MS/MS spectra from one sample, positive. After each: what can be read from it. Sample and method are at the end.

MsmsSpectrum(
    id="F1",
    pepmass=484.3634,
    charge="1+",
    ions={81.070: (25, "C6H9+"), 100.112: (24, "C6H14N+"), 114.128: (46, "C7H16N+"), 125.096: (19, "C8H13O+"), 128.143: (18, "C8H18N+"), 135.117: (14, "C10H15+"), 153.091: (13, "C9H13O2+"), 154.123: (15, "C9H16NO+"), 170.118: (100, "C9H16NO2+"), 186.149: (40, "C10H20NO2+"), 202.144: (25, "C10H20NO3+"), 225.112: (36, "C12H17O4+"), 251.201: (26, "C16H27O2+"), 395.207: 17}
)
Ion C27H50NO6+, likely [M+H]+ of C27H49NO6; structure open. Elutes at 630 s.

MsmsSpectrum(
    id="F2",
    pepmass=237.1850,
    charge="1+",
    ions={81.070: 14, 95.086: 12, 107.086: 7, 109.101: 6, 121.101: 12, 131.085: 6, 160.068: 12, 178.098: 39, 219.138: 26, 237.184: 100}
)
Composition C15H25O2+; not identified further. Elutes at 631 s.

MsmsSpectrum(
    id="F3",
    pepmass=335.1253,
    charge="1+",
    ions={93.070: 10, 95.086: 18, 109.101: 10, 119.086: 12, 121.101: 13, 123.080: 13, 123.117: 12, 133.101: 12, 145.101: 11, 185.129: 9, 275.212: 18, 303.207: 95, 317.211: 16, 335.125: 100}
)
Composition C19H20NaO4+; not identified further. This ion alone may not settle the call. Elutes at 632 s.

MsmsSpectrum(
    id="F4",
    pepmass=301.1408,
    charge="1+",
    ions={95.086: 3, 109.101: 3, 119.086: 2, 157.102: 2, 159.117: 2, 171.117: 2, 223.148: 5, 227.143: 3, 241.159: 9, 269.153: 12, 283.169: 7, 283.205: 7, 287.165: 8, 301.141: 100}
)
Best ion formula, uncertain: C16H22NaO4+. A better scan would help confirm this. Elutes at 634 s.

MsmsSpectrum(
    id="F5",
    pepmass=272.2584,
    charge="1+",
    ions={81.070: (2, "C6H9+"), 85.102: (3, "C6H13+"), 90.055: (11, "C3H8NO2+"), 95.085: (6, "C7H11+"), 100.076: (3, "C5H10NO+"), 109.101: (5, "C8H13+"), 121.101: (3, "C9H13+"), 163.148: 4, 195.138: 22, 244.263: (53, "C15H34NO+"), 254.247: (29, "C16H32NO+"), 255.159: 13, 255.231: (21, "C16H31O2+"), 272.259: (100, "C16H34NO2+ precursor")}
)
A weak lead: NAE 14:0, C16H33NO2, [M+H]+. Elutes at 635 s.

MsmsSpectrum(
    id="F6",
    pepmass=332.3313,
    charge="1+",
    ions={81.070: (6, "C6H9+"), 91.054: (41, "C7H7+"), 93.070: (2, "C7H9+"), 95.086: (6, "C7H11+"), 107.086: (3, "C8H11+"), 109.101: (3, "C8H13+"), 121.101: (5, "C9H13+"), 123.117: (3, "C9H15+"), 141.127: 5, 183.138: 3, 240.269: (27, "C16H34N+"), 261.222: 3, 279.232: 9, 332.331: (100, "C23H42N+ precursor")}
)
Likely Benzyl-dimethyl-tetradecylammonium, CCCCCCCCCCCCCC[N+](C)(C)Cc1ccccc1 or a close isomer (C23H42N, [M]+). Class: Benzene and substituted derivatives. Elutes at 638 s.
Ranked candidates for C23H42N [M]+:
Benzyl-dimethyl-tetradecylammonium, CCCCCCCCCCCCCC[N+](C)(C)Cc1ccccc1 0.88
other 0.12

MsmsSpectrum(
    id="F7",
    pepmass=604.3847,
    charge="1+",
    ions={87.044: (32, "C4H7O2+"), 121.065: (17, "C8H9O+"), 163.075: (11, "C10H11O2+"), 177.127: (100, "C12H17O+"), 207.102: (59, "C12H15O3+"), 219.138: (8, "C14H19O2+"), 263.164: (63, "C16H23O3+")}
)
Likely Cc1cc(CCC(=O)OCCOCCOCCOC(=O)CCc2cc(C)c(O)c(C(C)(C)C)c2)cc(C(C)(C)C)c1O (C34H50O8, [M+NH4]+). Class: Benzene and substituted derivatives. Elutes at 639 s.
Ranked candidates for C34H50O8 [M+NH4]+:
Cc1cc(CCC(=O)OCCOCCOCCOC(=O)CCc2cc(C)c(O)c(C(C)(C)C)c2)cc(C(C)(C)C)c1O 0.85
other 0.15

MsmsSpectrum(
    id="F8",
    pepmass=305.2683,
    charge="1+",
    ions={85.101: (20, "C6H13+"), 89.060: 100, 107.070: (6, "C4H11O3+"), 109.101: (4, "C8H13+"), 133.086: 19, 151.097: (33, "C6H15O4+"), 287.237: 5}
)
[M+H]+ of C17H36O4; a weak lead is 2-[2-(2-undecoxyethoxy)ethoxy]ethanol, CCCCCCCCCCCOCCOCCOCCO or something close to it. Elutes at 640 s.
Ranked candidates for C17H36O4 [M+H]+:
2-[2-(2-undecoxyethoxy)ethoxy]ethanol, CCCCCCCCCCCOCCOCCOCCO 0.70
2-[2-[2-(8-methyldecoxy)ethoxy]ethoxy]ethanol, CCC(C)CCCCCCCOCCOCCOCCO 0.03
other 0.27

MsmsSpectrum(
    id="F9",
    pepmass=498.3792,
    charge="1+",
    ions={81.070: (24, "C6H9+"), 95.086: (35, "C7H11+"), 109.101: (25, "C8H13+"), 114.128: (72, "C7H16N+"), 128.143: (23, "C8H18N+"), 139.075: (43, "C8H11O2+"), 156.102: (100, "C8H14NO2+"), 168.138: (39, "C10H18NO+"), 174.113: (69, "C8H16NO3+"), 188.128: (47, "C9H18NO3+"), 189.112: (21, "C9H17O4+"), 200.165: (83, "C11H22NO2+"), 279.232: (82, "C18H31O2+"), 311.259: (22, "C19H35O3+")}
)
Best ion formula, uncertain: C28H52NO6+. Elutes at 640 s.

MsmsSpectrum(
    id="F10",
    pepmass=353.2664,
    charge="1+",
    ions={81.019: (23, "CH5O4+"), 81.070: (3, "C6H9+"), 82.022: 2, 94.026: 6, 95.086: (4, "C7H11+"), 150.089: 5, 180.100: 4, 181.103: 3, 194.115: 11, 195.119: 11, 210.110: 2, 211.114: 3, 317.248: 4, 353.266: (100, "C19H38NaO4+ precursor")}
)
Best ion formula, uncertain: C19H38NaO4+. Elutes at 641 s.

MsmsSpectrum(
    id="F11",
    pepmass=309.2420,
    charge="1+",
    ions={81.070: (27, "C6H9+"), 83.086: (22, "C6H11+"), 93.070: (22, "C7H9+"), 95.086: (37, "C7H11+"), 109.101: (35, "C8H13+"), 133.065: (52, "C9H9O+"), 133.101: (22, "C10H13+"), 175.076: 45, 179.143: (32, "C12H19O+"), 235.111: 100, 244.982: 25, 253.123: 88, 277.216: (80, "C18H29O2+"), 291.174: 22}
)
Composition C19H33O3+; not identified further. A better scan would help confirm this. Elutes at 641 s.

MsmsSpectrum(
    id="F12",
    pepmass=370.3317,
    ions={81.070: (16, "C6H9+"), 85.101: (29, "C6H13+"), 89.060: 37, 93.070: (17, "C7H9+"), 95.086: (15, "C7H11+"), 111.117: (12, "C8H15+"), 121.065: (82, "C8H9O+"), 133.086: 24, 165.091: (52, "C10H13O2+"), 227.128: 100, 317.248: 18, 328.082: 9, 335.257: 9, 335.295: (14, "C22H39O2+")}
)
Best ion formula, uncertain: C22H44NO3+. Elutes at 642 s.

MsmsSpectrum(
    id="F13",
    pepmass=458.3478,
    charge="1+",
    ions={85.101: (24, "C6H13+"), 89.060: 85, 93.070: (10, "C7H9+"), 95.085: (6, "C7H11+"), 121.065: (73, "C8H9O+"), 133.086: 64, 147.081: (11, "C10H11O+"), 165.091: (57, "C10H13O2+"), 177.113: 12, 209.117: (21, "C12H17O3+"), 247.206: (17, "C17H27O+"), 291.231: 25, 315.180: (100, "C16H27O6+"), 441.321: (23, "C25H45O6+")}
)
[M+NH4]+ of C25H44O6; a weak lead is CCCCCCCCCc1ccc(OCCOCCOCCOCCOCCO)cc1 or something close to it. Class: Benzene and substituted derivatives. Elutes at 643 s.
Ranked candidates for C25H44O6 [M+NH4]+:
CCCCCCC(C)(C)c1ccc(OCCOCCOCCOCCOCCO)cc1 0.28
CCCCCCCCCc1ccc(OCCOCCOCCOCCOCCO)cc1 0.14
other 0.58

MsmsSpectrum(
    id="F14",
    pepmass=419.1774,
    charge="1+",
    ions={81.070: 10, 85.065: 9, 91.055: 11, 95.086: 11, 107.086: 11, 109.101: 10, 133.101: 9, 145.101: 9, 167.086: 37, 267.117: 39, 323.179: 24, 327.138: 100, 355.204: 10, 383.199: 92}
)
Fragments with one fitting formula: 167.086 C13H11+, 145.101 C11H13+, 133.101 C10H13+, 109.101 C8H13+, 107.086 C8H11+, 95.086 C7H11+, 91.055 C7H7+, 85.065 C5H9O+, 81.070 C6H9+. Tentative formulas, best first: C27H28ClO2+ (96% of fragment height). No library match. Elutes at 643 s.

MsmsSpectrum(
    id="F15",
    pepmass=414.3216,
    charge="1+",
    ions={85.101: (19, "C6H13+"), 89.060: 47, 93.070: (8, "C7H9+"), 95.086: (7, "C7H11+"), 121.065: (62, "C8H9O+"), 133.086: 26, 165.091: (44, "C10H13O2+"), 177.112: 7, 209.117: (14, "C12H17O3+"), 271.154: (100, "C14H23O5+"), 291.232: 6, 347.258: (11, "C22H35O3+"), 396.421: 6, 397.295: (10, "C23H41O5+")}
)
Ion C23H44NO5+, likely [M+NH4]+ of C23H40O5; structure open. Elutes at 644 s.
Ranked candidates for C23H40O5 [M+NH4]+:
CCCCCCC(C)(C)c1ccc(OCCOCCOCCOCCO)cc1 0.30
other 0.70

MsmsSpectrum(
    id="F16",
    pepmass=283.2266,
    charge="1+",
    ions={81.070: (40, "C6H9+"), 93.070: (31, "C7H9+"), 95.086: (47, "C7H11+"), 97.101: (25, "C7H13+"), 107.086: (32, "C8H11+"), 109.101: (49, "C8H13+"), 121.101: (43, "C9H13+"), 123.117: (35, "C9H15+"), 125.096: (97, "C8H13O+"), 135.117: (31, "C10H15+"), 161.096: 33, 205.195: (30, "C15H25+"), 233.190: (29, "C16H25O+"), 251.201: (100, "C16H27O2+")}
)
A weak lead: FA 16:2;O methyl ester, C17H30O3, [M+H]+. Elutes at 648 s.

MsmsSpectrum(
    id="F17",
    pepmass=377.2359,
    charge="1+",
    ions={81.070: (8, "C6H9+"), 83.086: (7, "C6H11+"), 85.065: (74, "C5H9O+"), 85.101: (21, "C6H13+"), 87.044: (15, "C4H7O2+"), 95.086: (15, "C7H11+"), 105.000: (47, "C3H5O2S+"), 109.101: (9, "C8H13+"), 113.096: (14, "C7H13O+"), 119.016: (100, "C4H7O2S+"), 119.086: (7, "C9H11+"), 191.038: (8, "C7H11O4S+"), 243.211: (16, "C18H27+"), 345.242: 9}
)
Ion C19H37O5S+, likely [M+H]+ of C19H36O5S; structure open. A better scan would help confirm this. Elutes at 649 s.

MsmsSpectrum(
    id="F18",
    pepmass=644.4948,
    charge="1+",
    ions={85.101: (16, "C6H13+"), 87.044: (7, "C4H7O2+"), 89.060: (100, "C4H9O2+"), 133.086: (59, "C6H13O3+"), 177.112: (17, "C8H17O4+"), 257.247: (8, "C16H33O2+"), 301.272: 7}
)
[M+NH4]+ of C32H66O11; a weak lead is CCCCCCCCCCCCOCCOCCOCCOCCOCCOCCOCCOCCOCCOCCO or something close to it. Class: Organooxygen compounds. Elutes at 650 s.
Ranked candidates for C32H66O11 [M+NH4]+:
CCCCCCCCCCCCOCCOCCOCCOCCOCCOCCOCCOCCOCCOCCO 0.66
CC(C)CC(C)CC(CC(C)C)OCCOCCOCCOCCOCCOCCOCCOCCOCCOCCO 0.03
other 0.31

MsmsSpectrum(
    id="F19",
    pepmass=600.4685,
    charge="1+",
    ions={85.101: (16, "C6H13+"), 87.044: (7, "C4H7O2+"), 89.060: (100, "C4H9O2+"), 97.101: (4, "C7H13+"), 117.091: (7, "C6H13O2+"), 133.086: (53, "C6H13O3+"), 177.112: (16, "C8H17O4+"), 257.247: (6, "C16H33O2+"), 301.273: (5, "C18H37O3+"), 583.443: (5, "C30H63O10+")}
)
[M+NH4]+ of C30H62O10; a weak lead is CCCCCCCCCCOCC(C)OCC(C)OCCOCCOCCOCCOCCOCCOCCO or something close to it. Class: Organooxygen compounds. Elutes at 650 s.
Ranked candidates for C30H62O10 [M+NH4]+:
CCCCCCCCCCOCC(C)OCC(C)OCCOCCOCCOCCOCCOCCOCCO 0.50
Polidocanol, CCCCCCCCCCCCOCCOCCOCCOCCOCCOCCOCCOCCOCCO 0.03
other 0.47

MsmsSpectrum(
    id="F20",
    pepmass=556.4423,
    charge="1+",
    ions={85.101: (16, "C6H13+"), 87.044: (6, "C4H7O2+"), 89.060: (100, "C4H9O2+"), 97.101: (5, "C7H13+"), 117.091: (6, "C6H13O2+"), 133.086: (55, "C6H13O3+"), 177.112: (17, "C8H17O4+"), 257.247: (8, "C16H33O2+"), 371.228: (5, "C16H35O9+"), 539.415: (9, "C28H59O9+")}
)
[M+NH4]+ of C28H58O9; a weak lead is Octaethylene glycol monododecyl ether, CCCCCCCCCCCCOCCOCCOCCOCCOCCOCCOCCOCCO or something close to it. Class: Organooxygen compounds. Elutes at 651 s.
Ranked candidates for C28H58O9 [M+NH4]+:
Octaethylene glycol monododecyl ether, CCCCCCCCCCCCOCCOCCOCCOCCOCCOCCOCCOCCO 0.58
other 0.42

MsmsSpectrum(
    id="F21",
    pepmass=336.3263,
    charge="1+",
    ions={81.070: (57, "C6H9+"), 83.086: (27, "C6H11+"), 85.101: (26, "C6H13+"), 89.060: 94, 95.086: (56, "C7H11+"), 97.101: (32, "C7H13+"), 100.076: (19, "C5H10NO+"), 109.101: (36, "C8H13+"), 121.101: (18, "C9H13+"), 123.117: (20, "C9H15+"), 151.097: 100, 301.288: (32, "C22H37+"), 319.300: (55, "C22H39O+"), 336.326: (19, "C22H42NO+ precursor")}
)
Best ion formula, uncertain: C22H42NO+. Elutes at 652 s.

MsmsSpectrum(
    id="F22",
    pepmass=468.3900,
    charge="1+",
    ions={85.101: (16, "C6H13+"), 89.060: 100, 133.086: 50, 177.112: 15, 257.247: (8, "C16H33O2+"), 283.175: (12, "C12H27O7+"), 451.363: (17, "C24H51O7+")}
)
Ion C24H54NO7+, likely [M+NH4]+ of C24H50O7; structure open. Elutes at 652 s.
Ranked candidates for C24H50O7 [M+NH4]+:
Hexaethylene glycol monododecyl ether, CCCCCCCCCCCCOCCOCCOCCOCCOCCOCCO 0.38
CCCCCCCCCCC(C)OCCOCCOCCOCCOCCOCCO (in silico) 0.05
other 0.57

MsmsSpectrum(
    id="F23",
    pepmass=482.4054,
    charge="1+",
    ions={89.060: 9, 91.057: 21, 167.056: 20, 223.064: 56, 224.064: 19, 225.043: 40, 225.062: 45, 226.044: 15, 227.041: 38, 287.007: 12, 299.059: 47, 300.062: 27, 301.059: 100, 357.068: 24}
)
Ion C25H56NO7+, likely [M+NH4]+ of C25H52O7; structure open. Some main peaks are unassigned, so the spectrum may be mixed. Elutes at 653 s.

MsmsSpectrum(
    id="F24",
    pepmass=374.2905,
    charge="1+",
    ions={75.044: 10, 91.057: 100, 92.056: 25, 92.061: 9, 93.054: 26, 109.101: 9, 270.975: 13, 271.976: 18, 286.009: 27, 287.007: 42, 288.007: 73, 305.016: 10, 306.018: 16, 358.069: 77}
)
Composition C20H40NO5+; not identified further. A better scan would help confirm this. Some main peaks are unassigned, so the spectrum may be mixed. Elutes at 653 s.

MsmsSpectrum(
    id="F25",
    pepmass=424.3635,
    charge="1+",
    ions={85.101: (18, "C6H13+"), 89.060: 100, 97.101: (4, "C7H13+"), 133.086: 55, 151.097: (4, "C6H15O4+"), 177.112: 10, 239.149: (20, "C10H23O6+"), 257.248: 6, 407.337: (26, "C22H47O6+")}
)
Likely Laureth-5, CCCCCCCCCCCCOCCOCCOCCOCCOCCO or a close isomer (C22H46O6, [M+NH4]+). Elutes at 654 s.
Ranked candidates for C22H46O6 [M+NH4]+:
Laureth-5, CCCCCCCCCCCCOCCOCCOCCOCCOCCO 0.82
other 0.18

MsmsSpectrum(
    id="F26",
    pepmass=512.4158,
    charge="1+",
    ions={81.070: (10, "C6H9+"), 89.060: (10, "C4H9O2+"), 95.085: (22, "C7H11+"), 109.101: (11, "C8H13+"), 125.097: (10, "C8H13O+"), 126.091: 16, 133.086: (23, "C6H13O3+"), 156.175: (47, "C10H22N+"), 158.118: (37, "C8H16NO2+"), 170.118: (100, "C9H16NO2+"), 172.134: (10, "C9H18NO2+"), 202.144: (27, "C10H20NO3+"), 233.226: (19, "C17H29+"), 311.258: 9}
)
Composition C26H58NO8+; not identified further. A better scan would help confirm this. Elutes at 654 s.

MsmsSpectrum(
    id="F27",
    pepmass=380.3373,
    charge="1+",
    ions={85.101: (16, "C6H13+"), 89.060: 100, 107.070: (7, "C4H11O3+"), 133.086: 42, 151.097: (6, "C6H15O4+"), 177.112: 11, 195.123: (36, "C8H19O5+"), 257.248: 4, 363.311: (42, "C20H43O5+")}
)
Likely 3,6,9,12-Tetraoxatetracosan-1-ol, CCCCCCCCCCCCOCCOCCOCCOCCO or a close isomer (C20H42O5, [M+NH4]+). Class: Organooxygen compounds. Elutes at 655 s.
Ranked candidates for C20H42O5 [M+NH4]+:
3,6,9,12-Tetraoxatetracosan-1-ol, CCCCCCCCCCCCOCCOCCOCCOCCO 0.83
2-[2-[2-[2-(3-methylundecoxy)ethoxy]ethoxy]ethoxy]ethanol, CCCCCCCCC(C)CCOCCOCCOCCOCCO 0.06
other 0.11

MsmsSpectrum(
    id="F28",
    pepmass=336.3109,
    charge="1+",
    ions={81.070: (17, "C6H9+"), 83.086: (12, "C6H11+"), 85.101: (20, "C6H13+"), 89.060: 100, 95.086: (19, "C7H11+"), 97.101: (11, "C7H13+"), 107.070: (6, "C4H11O3+"), 109.101: (13, "C8H13+"), 121.101: (6, "C9H13+"), 123.117: (7, "C9H15+"), 133.086: 31, 151.097: (71, "C6H15O4+"), 301.289: 9, 319.283: (21, "C18H39O4+")}
)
Likely Triethylene Glycol Monododecyl Ether, CCCCCCCCCCCCOCCOCCOCCO or a close isomer (C18H38O4, [M+NH4]+). Class: Organooxygen compounds. Elutes at 655 s.
Ranked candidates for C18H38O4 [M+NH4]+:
Triethylene Glycol Monododecyl Ether, CCCCCCCCCCCCOCCOCCOCCO 0.78
2-[2-[2-(3-methylundecoxy)ethoxy]ethoxy]ethanol, CCCCCCCCC(C)CCOCCOCCOCCO 0.03
other 0.19

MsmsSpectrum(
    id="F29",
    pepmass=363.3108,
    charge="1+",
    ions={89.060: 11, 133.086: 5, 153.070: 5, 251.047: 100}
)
Composition C20H43O5+; not identified further. Some main peaks are unassigned, so the spectrum may be mixed. Elutes at 655 s.

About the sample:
Source given for the study: environmental samples
MS platform: Q Exactive
Sample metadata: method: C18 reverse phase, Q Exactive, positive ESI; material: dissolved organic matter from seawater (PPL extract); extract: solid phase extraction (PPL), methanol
Data set: Lab ETNP 2017 and 2018
Tags: DOM, marine metabolomes
